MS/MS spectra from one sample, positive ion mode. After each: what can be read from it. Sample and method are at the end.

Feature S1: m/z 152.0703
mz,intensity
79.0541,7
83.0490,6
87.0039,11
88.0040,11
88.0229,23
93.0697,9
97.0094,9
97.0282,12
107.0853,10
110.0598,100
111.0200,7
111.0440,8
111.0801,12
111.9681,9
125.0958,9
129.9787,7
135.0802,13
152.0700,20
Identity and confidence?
C8H10NO2+; most likely C8H9NO2 as [M+H]+. No structure assigned. RT 219 s.
Annotated peaks: 79.0541 C6H7+ | 83.0490 C5H7O+ | 93.0697 C7H9+ | 97.0282 C5H5O2+ | 110.0598 C6H8NO+ | 111.0440 C6H7O2+ | 152.0700 C8H10NO2+ precursor
Chance of each structure for C8H9NO2 [M+H]+: Acetaminophen, CC(=O)Nc1ccc(O)cc1 31% | 3-Acetamidophenol, CC(=O)Nc1cccc(O)c1 8% | other 61%

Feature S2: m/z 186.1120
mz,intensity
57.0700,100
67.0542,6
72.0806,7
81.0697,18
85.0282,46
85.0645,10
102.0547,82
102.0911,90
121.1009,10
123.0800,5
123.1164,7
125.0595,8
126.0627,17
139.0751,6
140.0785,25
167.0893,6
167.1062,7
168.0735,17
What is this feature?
C9H16NO3+; most likely C9H15NO3 as [M+H]+. No structure assigned. RT 220 s.
Annotated peaks: 57.0700 C4H9+ | 67.0542 C5H7+ | 72.0806 C4H10N+ | 81.0697 C6H9+ | 85.0282 C4H5O2+ | 85.0645 C5H9O+ | 102.0547 C4H8NO2+ | 102.0911 C5H12NO+ | 123.0800 C8H11O+ | 125.0595 C7H9O2+ | 139.0751 C8H11O2+
Chance of each structure for C9H15NO3 [M+H]+: CC(=O)CC(=O)NC(=O)CC(C)C (in silico) 7% | 2-methyl-N-(3-oxobutanoyl)butanamide, CCC(C)C(=O)NC(=O)CC(C)=O 6% | N-(3-oxobutanoyl)pentanamide, CCCCC(=O)NC(=O)CC(C)=O 4% | other 83%

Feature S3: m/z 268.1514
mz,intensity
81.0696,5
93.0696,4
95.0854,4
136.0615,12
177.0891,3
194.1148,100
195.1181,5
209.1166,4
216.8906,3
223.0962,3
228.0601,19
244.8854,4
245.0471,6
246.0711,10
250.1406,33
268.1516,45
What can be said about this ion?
Tentative composition C12H23NNaO4+. Another ion of the same compound would help confirm this. RT 220 s.
Annotated peaks: 81.0696 C6H9+ | 194.1148 C9H17NNaO2+ | 250.1406 C12H21NNaO3+ | 268.1516 C12H23NNaO4+ precursor

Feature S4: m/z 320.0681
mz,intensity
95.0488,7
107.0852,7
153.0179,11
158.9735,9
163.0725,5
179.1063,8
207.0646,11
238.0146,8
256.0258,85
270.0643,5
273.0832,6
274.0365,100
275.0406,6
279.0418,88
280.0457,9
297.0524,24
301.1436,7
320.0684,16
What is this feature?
Fragments with one fitting formula: 107.0852 C8H11+, 95.0488 C6H7O+. RT 222 s.

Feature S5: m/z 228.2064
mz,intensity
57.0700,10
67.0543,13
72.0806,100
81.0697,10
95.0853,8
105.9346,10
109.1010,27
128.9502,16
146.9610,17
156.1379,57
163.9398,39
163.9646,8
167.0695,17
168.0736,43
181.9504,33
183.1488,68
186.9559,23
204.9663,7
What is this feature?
The ion is C12H26N3O+. A better scan would help confirm this. RT 223 s.
Annotated peaks: 57.0700 C4H9+ | 67.0543 C5H7+ | 72.0806 C4H10N+ | 81.0697 C6H9+ | 95.0853 C7H11+ | 109.1010 C8H13+ | 156.1379 C9H18NO+ | 183.1488 C10H19N2O+

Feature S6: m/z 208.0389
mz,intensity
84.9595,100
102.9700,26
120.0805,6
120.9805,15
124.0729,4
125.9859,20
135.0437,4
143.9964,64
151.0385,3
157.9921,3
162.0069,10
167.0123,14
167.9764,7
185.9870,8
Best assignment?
Reads as calcium adduct ion (CaC7H10N3O2+). RT 223 s.

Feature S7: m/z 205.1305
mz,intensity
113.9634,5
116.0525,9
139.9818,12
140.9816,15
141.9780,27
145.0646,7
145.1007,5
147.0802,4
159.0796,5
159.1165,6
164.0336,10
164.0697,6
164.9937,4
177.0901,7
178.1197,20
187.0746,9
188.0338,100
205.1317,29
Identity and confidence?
Tentative composition C10H18N2NaO+. A better scan would help confirm this. Much of the strong signal is not assigned to this ion. RT 224 s.

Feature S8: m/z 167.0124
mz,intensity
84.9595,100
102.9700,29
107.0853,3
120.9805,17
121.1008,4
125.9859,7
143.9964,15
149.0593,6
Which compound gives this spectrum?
Likely inorganic or metal-containing ion. RT 225 s.

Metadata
Instrument: Q Exactive
Sample: extract: ethyl acetate; run type: standard; material: altertoxin II; method: C18 reverse phase, positive ESI, Q Exactive
Study: Chemical and Genetic Fungal Diversity
